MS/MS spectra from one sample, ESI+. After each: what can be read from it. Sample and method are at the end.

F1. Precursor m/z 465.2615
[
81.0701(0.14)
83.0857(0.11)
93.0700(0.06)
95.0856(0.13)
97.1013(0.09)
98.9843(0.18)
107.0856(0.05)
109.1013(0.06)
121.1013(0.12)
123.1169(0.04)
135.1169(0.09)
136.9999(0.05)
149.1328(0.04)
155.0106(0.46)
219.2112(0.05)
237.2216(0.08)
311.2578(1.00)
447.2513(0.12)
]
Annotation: Tentative composition C22H42O8P+. (p = 0.81). Retention 10.0 min.
Fragment ions: m/z 447.2513 C22H40O7P+ (loss of H2O); m/z 311.2578 C19H35O3+; m/z 237.2216 C16H29O+; m/z 219.2112 C16H27+; m/z 155.0106 C3H8O5P+; m/z 136.9999 C3H6O4P+; m/z 135.1169 C10H15+; m/z 123.1169 C9H15+; m/z 121.1013 C9H13+; m/z 109.1013 C8H13+; m/z 107.0856 C8H11+; m/z 98.9843 H4O4P+; m/z 97.1013 C7H13+; m/z 95.0856 C7H11+; m/z 93.0700 C7H9+; m/z 83.0857 C6H11+; m/z 81.0701 C6H9+

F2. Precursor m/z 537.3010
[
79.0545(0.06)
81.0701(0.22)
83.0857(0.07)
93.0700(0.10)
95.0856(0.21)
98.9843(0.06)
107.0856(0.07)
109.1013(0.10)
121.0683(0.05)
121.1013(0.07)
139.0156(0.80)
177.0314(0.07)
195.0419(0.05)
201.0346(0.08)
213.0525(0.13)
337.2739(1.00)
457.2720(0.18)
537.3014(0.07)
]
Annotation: Low-mass fragments fit 121.1013 C9H13+, 109.1013 C8H13+, 107.0856 C8H11+, 95.0856 C7H11+, 93.0700 C7H9+, 83.0857 C6H11+, 81.0701 C6H9+, 79.0545 C6H7+. Retention 10.0 min.

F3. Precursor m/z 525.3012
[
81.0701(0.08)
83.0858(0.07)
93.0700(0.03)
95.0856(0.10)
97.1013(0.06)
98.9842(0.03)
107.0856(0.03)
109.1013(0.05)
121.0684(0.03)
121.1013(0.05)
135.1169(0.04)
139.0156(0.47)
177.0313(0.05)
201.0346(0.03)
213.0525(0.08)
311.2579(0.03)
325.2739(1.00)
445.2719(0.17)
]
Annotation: Low-mass fragments fit 121.1013 C9H13+, 109.1013 C8H13+, 97.1013 C7H13+, 95.0856 C7H11+, 83.0858 C6H11+, 81.0701 C6H9+. Retention 10.1 min.

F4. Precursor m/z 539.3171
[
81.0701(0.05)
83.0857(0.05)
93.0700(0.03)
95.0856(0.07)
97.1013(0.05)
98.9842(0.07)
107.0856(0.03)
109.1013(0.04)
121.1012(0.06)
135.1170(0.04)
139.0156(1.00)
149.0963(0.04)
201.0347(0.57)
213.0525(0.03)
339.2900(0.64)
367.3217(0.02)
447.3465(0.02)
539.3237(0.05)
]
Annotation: Tentative composition C26H52O7PS+. (p = 0.61). Retention 10.3 min.
Fragment ions: m/z 339.2900 C21H39O3+; m/z 139.0156 C3H8O4P+; m/z 121.1012 C9H13+; m/z 109.1013 C8H13+; m/z 98.9842 H4O4P+; m/z 97.1013 C7H13+; m/z 95.0856 C7H11+; m/z 83.0857 C6H11+; m/z 81.0701 C6H9+

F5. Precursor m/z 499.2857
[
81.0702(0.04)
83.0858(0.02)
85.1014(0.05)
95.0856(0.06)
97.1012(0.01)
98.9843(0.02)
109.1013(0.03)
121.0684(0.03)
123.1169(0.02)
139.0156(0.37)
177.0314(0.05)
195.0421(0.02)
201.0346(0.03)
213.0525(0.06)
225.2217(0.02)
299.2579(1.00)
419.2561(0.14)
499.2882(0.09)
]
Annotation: Low-mass fragments fit 95.0856 C7H11+, 85.1014 C6H13+. Retention 10.0 min.

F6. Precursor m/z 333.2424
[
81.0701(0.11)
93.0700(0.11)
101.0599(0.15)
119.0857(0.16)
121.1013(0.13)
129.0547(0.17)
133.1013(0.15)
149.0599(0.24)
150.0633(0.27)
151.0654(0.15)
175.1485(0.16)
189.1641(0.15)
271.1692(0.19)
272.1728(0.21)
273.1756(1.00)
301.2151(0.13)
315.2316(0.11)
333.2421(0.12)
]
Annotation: Composition C21H33O3+; not identified further. (p = 1.00). Retention 10.3 min.
Fragment ions: m/z 333.2421 precursor; m/z 315.2316 C21H31O2+ (loss of H2O); m/z 271.1692 C18H23O2+ (loss of C3H10O); m/z 189.1641 C14H21+; m/z 175.1485 C13H19+; m/z 149.0599 C9H9O2+; m/z 133.1013 C10H13+; m/z 129.0547 C6H9O3+; m/z 121.1013 C9H13+; m/z 119.0857 C9H11+; m/z 101.0599 C5H9O2+; m/z 93.0700 C7H9+; m/z 81.0701 C6H9+

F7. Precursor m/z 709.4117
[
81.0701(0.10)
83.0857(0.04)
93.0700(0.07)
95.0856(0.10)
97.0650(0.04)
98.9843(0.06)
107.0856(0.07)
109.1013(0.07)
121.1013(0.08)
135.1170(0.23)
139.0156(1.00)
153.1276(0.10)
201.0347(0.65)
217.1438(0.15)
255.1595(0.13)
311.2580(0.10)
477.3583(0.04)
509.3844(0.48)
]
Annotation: Low-mass fragments fit 153.1276 C10H17O+, 135.1170 C10H15+, 121.1013 C9H13+, 109.1013 C8H13+, 107.0856 C8H11+, 95.0856 C7H11+, 93.0700 C7H9+, 81.0701 C6H9+. Retention 10.5 min.

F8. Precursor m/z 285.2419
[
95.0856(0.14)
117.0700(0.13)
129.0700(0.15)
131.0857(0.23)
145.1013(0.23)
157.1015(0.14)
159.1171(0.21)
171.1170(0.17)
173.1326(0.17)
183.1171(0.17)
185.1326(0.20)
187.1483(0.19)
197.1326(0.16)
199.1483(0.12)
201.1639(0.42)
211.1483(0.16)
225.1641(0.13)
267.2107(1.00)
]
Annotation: Tentative composition C17H33O3+. This scan alone may not settle the call. Retention 10.1 min.

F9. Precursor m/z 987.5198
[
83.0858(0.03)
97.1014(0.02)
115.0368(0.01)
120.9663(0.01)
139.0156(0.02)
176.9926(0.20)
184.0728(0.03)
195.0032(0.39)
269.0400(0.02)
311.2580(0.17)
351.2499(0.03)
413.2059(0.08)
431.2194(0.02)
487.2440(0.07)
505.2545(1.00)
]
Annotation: Tentative composition C44H86NaO18P2+. Class: Glycerophospholipids. (p = 0.83). Retention 10.5 min.
Fragment ions: m/z 413.2059 C19H35NaO6P+; m/z 311.2580 C19H35O3+; m/z 195.0032 C3H9NaO6P+; m/z 176.9926 C3H7NaO5P+

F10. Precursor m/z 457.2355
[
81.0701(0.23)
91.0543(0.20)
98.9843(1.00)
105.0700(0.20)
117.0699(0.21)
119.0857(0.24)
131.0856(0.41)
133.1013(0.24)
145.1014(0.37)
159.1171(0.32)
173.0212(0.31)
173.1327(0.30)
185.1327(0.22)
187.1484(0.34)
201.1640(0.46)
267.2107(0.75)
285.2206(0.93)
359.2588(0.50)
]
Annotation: A weak lead: LPA 20:5, C23H37O7P, [M+H]+. (p = 0.51). Retention 10.2 min.
Fragment ions: m/z 359.2588 C23H35O3+ (loss of H3PO4); m/z 285.2206 C20H29O+; m/z 267.2107 C20H27+; m/z 201.1640 C15H21+; m/z 187.1484 C14H19+; m/z 185.1327 C14H17+; m/z 173.1327 C13H17+; m/z 173.0212 C3H10O6P+; m/z 159.1171 C12H15+; m/z 145.1014 C11H13+; m/z 133.1013 C10H13+; m/z 131.0856 C10H11+; m/z 119.0857 C9H11+; m/z 117.0699 C9H9+; m/z 105.0700 C8H9+; m/z 98.9843 H4O4P+; m/z 91.0543 C7H7+; m/z 81.0701 C6H9+

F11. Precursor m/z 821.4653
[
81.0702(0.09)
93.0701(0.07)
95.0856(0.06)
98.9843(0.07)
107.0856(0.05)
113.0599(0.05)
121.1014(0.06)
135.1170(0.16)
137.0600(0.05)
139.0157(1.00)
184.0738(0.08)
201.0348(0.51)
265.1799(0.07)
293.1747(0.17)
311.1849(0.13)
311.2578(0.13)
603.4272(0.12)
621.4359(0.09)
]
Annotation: Low-mass fragments fit 135.1170 C10H15+, 121.1014 C9H13+, 107.0856 C8H11+, 95.0856 C7H11+, 93.0701 C7H9+, 81.0702 C6H9+. Retention 10.5 min.

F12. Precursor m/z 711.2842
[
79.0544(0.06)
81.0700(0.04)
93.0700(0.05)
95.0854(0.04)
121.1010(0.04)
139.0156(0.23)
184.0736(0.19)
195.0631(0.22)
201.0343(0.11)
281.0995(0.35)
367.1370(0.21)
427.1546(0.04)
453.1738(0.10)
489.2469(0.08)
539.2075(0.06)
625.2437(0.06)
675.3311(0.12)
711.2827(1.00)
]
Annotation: Low-mass fragments fit 121.1010 C9H13+, 95.0854 C7H11+, 93.0700 C7H9+, 81.0700 C6H9+, 79.0544 C6H7+. Retention 10.3 min.

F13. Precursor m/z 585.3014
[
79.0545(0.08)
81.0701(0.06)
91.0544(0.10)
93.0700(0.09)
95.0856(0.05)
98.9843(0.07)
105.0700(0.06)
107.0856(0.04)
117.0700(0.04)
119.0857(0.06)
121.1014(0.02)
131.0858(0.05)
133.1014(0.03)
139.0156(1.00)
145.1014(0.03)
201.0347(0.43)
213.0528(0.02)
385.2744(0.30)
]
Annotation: Low-mass fragments fit 119.0857 C9H11+, 105.0700 C8H9+, 93.0700 C7H9+, 91.0544 C7H7+, 81.0701 C6H9+, 79.0545 C6H7+. Retention 9.9 min.

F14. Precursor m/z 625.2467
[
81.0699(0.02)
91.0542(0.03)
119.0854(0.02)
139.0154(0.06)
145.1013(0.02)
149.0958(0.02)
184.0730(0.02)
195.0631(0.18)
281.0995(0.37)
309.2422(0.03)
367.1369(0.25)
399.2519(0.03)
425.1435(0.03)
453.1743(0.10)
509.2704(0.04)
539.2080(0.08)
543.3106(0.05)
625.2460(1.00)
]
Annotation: [M+Na]+ of C28H42O14; best candidate, uncertain: CC1CC(=O)OC(C)CC(=O)OC(C)CC(=O)OC(C)CC(=O)OC(C)CC(=O)OC(C)CC(=O)OC(C)CC(=O)O1. Class: Carboxylic acids and derivatives. This scan alone may not settle the call. (p = 0.53). Retention 10.0 min.
Structure candidates for C28H42O14 [M+Na]+, most likely first: CC1CC(=O)OC(C)CC(=O)OC(C)CC(=O)OC(C)CC(=O)OC(C)CC(=O)OC(C)CC(=O)OC(C)CC(=O)O1 53%; CCC1OC(=O)C(CC)OC(=O)C(CC)OC(=O)C(CC)OC(=O)C(CC)OC(=O)C(CC)OC(=O)C(CC)OC1=O 6%; other 41%
Fragment ions: m/z 625.2460 precursor; m/z 509.2704 C25H42NaO9+; m/z 367.1369 C16H24NaO8+; m/z 309.2422 C19H33O3+; m/z 281.0995 C12H18NaO6+; m/z 195.0631 C8H12NaO4+; m/z 149.0958 C10H13O+; m/z 145.1013 C11H13+; m/z 119.0854 C9H11+; m/z 91.0542 C7H7+; m/z 81.0699 C6H9+

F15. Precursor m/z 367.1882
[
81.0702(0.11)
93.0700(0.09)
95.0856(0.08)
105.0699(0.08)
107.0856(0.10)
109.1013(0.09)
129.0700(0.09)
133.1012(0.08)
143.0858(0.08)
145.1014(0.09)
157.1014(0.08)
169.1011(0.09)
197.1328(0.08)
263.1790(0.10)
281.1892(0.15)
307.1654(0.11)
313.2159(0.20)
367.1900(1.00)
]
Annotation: Likely formula C21H28O4 ([M+Na]+, ion C21H28NaO4+). (p = 0.77). Retention 10.2 min.
Fragment ions: m/z 367.1900 precursor; m/z 281.1892 C20H25O+ (loss of CH3NaO3); m/z 263.1790 C20H23+; m/z 197.1328 C15H17+; m/z 169.1011 C13H13+; m/z 157.1014 C12H13+; m/z 145.1014 C11H13+; m/z 143.0858 C11H11+; m/z 133.1012 C10H13+; m/z 129.0700 C10H9+; m/z 109.1013 C8H13+; m/z 107.0856 C8H11+; m/z 105.0699 C8H9+; m/z 95.0856 C7H11+; m/z 93.0700 C7H9+; m/z 81.0702 C6H9+

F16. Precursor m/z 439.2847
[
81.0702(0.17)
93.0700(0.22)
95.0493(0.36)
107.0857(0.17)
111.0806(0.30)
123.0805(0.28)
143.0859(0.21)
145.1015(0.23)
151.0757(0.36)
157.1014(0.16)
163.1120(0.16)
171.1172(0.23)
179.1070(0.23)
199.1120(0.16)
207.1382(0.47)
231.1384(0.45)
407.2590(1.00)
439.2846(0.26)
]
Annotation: Tentative composition C28H39O4+. (p = 0.81). Retention 10.4 min.
Fragment ions: m/z 439.2846 precursor; m/z 407.2590 C27H35O3+ (loss of CH4O); m/z 231.1384 C15H19O2+; m/z 207.1382 C13H19O2+; m/z 199.1120 C14H15O+; m/z 179.1070 C11H15O2+; m/z 171.1172 C13H15+; m/z 163.1120 C11H15O+; m/z 157.1014 C12H13+; m/z 151.0757 C9H11O2+; m/z 145.1015 C11H13+; m/z 143.0859 C11H11+; m/z 123.0805 C8H11O+; m/z 111.0806 C7H11O+; m/z 107.0857 C8H11+; m/z 95.0493 C6H7O+; m/z 93.0700 C7H9+; m/z 81.0702 C6H9+

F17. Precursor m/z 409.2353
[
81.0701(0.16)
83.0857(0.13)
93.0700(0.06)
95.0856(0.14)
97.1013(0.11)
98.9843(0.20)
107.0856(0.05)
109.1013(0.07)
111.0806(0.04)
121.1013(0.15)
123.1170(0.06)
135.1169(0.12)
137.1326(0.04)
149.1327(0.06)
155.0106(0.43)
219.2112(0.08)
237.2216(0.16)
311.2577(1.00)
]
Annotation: A weak lead: LPA 16:1, C19H37O7P, [M+H]+. (p = 0.56). Retention 10.3 min.
Fragment ions: m/z 311.2577 C19H35O3+ (loss of H3PO4); m/z 237.2216 C16H29O+; m/z 219.2112 C16H27+; m/z 155.0106 C3H8O5P+; m/z 149.1327 C11H17+; m/z 135.1169 C10H15+; m/z 123.1170 C9H15+; m/z 121.1013 C9H13+; m/z 109.1013 C8H13+; m/z 107.0856 C8H11+; m/z 98.9843 H4O4P+; m/z 97.1013 C7H13+; m/z 95.0856 C7H11+; m/z 93.0700 C7H9+; m/z 83.0857 C6H11+; m/z 81.0701 C6H9+

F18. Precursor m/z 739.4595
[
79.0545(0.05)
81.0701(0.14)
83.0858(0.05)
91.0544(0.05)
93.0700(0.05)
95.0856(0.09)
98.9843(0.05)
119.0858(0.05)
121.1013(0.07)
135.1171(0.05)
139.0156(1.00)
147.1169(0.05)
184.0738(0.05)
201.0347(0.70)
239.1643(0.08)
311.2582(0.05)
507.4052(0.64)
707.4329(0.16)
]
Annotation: Tentative composition C35H72KO13+. Another ion of the same compound would help confirm this. Retention 10.5 min.

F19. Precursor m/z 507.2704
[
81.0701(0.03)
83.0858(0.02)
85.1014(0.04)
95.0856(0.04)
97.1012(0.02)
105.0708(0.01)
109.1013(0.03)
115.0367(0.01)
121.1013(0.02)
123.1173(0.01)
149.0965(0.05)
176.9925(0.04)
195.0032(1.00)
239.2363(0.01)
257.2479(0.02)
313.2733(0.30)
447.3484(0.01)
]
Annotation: Probably LPG 16:0, C22H45O9P, as [M+Na]+. (p = 0.89). Retention 10.5 min.
Fragment ions: m/z 313.2733 C19H37O3+; m/z 195.0032 C3H9NaO6P+; m/z 176.9925 C3H7NaO5P+; m/z 149.0965 C10H13O+; m/z 95.0856 C7H11+

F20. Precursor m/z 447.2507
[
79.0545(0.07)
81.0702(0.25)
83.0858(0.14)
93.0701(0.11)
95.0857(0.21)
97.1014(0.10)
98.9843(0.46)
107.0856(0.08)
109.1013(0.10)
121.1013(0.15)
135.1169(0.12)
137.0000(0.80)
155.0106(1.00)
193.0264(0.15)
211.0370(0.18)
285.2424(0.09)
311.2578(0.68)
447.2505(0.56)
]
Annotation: Tentative composition C27H36NaO4+. Another ion of the same compound would help confirm this. (p = 0.89). Retention 10.0 min.
Fragment ions: m/z 447.2505 precursor; m/z 211.0370 C11H8NaO3+; m/z 193.0264 C11H6NaO2+; m/z 135.1169 C10H15+; m/z 121.1013 C9H13+; m/z 109.1013 C8H13+; m/z 107.0856 C8H11+; m/z 97.1014 C7H13+; m/z 95.0857 C7H11+; m/z 93.0701 C7H9+; m/z 83.0858 C6H11+; m/z 81.0702 C6H9+; m/z 79.0545 C6H7+

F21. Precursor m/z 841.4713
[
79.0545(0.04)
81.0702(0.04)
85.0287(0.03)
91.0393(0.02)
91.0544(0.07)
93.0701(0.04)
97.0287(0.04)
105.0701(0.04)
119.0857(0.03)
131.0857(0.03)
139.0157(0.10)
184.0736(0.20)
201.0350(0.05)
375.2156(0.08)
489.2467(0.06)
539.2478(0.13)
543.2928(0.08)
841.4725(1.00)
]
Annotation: Low-mass fragments fit 131.0857 C10H11+, 119.0857 C9H11+, 105.0701 C8H9+, 97.0287 C5H5O2+, 93.0701 C7H9+, 91.0544 C7H7+, 91.0393 C3H7O3+, 85.0287 C4H5O2+, 81.0702 C6H9+, 79.0545 C6H7+. Often a marker: 91.0544 (benzyl or tropylium); isomers are possible. Retention 10.4 min.

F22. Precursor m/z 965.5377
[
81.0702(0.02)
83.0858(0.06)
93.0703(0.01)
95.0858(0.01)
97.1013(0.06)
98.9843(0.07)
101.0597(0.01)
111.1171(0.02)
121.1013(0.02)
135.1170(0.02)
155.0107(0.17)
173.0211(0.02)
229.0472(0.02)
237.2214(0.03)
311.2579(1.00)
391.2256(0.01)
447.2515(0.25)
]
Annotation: Tentative composition C44H87O18P2+. (p = 0.69). Retention 10.4 min.
Fragment ions: m/z 311.2579 C19H35O3+; m/z 155.0107 C3H8O5P+; m/z 98.9843 H4O4P+; m/z 97.1013 C7H13+; m/z 83.0858 C6H11+

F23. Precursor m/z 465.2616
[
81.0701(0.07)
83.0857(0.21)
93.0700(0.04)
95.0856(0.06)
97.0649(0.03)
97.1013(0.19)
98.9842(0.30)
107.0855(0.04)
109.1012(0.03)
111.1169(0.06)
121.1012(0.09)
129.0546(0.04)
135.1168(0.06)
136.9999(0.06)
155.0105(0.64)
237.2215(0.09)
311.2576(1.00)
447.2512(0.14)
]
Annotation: Tentative composition C22H42O8P+. (p = 0.81). Retention 10.4 min.
Fragment ions: m/z 447.2512 C22H40O7P+ (loss of H2O); m/z 311.2576 C19H35O3+; m/z 237.2215 C16H29O+; m/z 155.0105 C3H8O5P+; m/z 136.9999 C3H6O4P+; m/z 135.1168 C10H15+; m/z 121.1012 C9H13+; m/z 111.1169 C8H15+; m/z 98.9842 H4O4P+; m/z 97.1013 C7H13+; m/z 95.0856 C7H11+; m/z 93.0700 C7H9+; m/z 83.0857 C6H11+; m/z 81.0701 C6H9+

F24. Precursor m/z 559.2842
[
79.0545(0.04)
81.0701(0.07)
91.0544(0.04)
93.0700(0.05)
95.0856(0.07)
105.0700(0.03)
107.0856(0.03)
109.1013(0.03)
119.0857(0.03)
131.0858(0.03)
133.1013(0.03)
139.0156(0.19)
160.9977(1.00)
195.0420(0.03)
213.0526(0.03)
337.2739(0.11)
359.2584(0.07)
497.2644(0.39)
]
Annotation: Tentative composition C28H48O7PS+. This scan alone may not settle the call. Much of the strong signal is not assigned to this ion. Retention 9.9 min.

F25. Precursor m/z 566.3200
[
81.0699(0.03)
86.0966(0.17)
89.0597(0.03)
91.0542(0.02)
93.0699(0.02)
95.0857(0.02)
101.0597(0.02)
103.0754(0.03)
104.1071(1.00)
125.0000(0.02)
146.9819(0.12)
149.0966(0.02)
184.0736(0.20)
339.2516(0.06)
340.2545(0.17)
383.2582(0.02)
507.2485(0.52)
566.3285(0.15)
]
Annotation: Likely formula C28H50NO7P ([M+Na]+, ion C28H50NNaO7P+). (p = 0.94). Retention 10.0 min.
Fragment ions: m/z 566.3285 precursor; m/z 507.2485 C25H41NaO7P+ (loss of C3H9N); m/z 339.2516 C18H36NaO4+; m/z 146.9819 C2H5NaO4P+; m/z 104.1071 C5H14NO+; m/z 86.0966 C5H12N+

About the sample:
Organism or sample type: Pseudo-nitzschia hasleana
Instrument: Q-Exactive
This injection: material: culture dissolved organic matter; extract: unfiltered
Project: Pseudonitzschia Metabolomes
